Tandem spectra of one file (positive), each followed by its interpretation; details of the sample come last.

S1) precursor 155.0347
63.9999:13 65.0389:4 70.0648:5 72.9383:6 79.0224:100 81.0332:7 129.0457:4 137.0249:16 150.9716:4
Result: Mass differences fit H2O to 137.0249. Retention 43 s.

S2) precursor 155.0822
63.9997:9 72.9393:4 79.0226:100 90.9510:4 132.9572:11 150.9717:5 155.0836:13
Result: Likely formula C7H10N2O2 ([M+H]+, ion C7H11N2O2+). Some main peaks are unassigned, so the spectrum may be mixed. Retention 107 s.

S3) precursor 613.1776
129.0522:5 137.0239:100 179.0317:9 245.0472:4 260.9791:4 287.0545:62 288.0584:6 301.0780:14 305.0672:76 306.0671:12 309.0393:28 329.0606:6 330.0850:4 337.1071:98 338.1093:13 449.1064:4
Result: Fragments: 337.1071 C20H17O5+, 309.0393 C17H9O6+, 305.0672 C15H13O7+, 137.0239 C7H5O3+. Likely formula C27H32O16 ([M+H]+, ion C27H33O16+). Retention 150 s.

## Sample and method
Mass spectrometer: impact HD
Sample metadata: run type: standard; material: mixture of 33 dietary reference standards
Data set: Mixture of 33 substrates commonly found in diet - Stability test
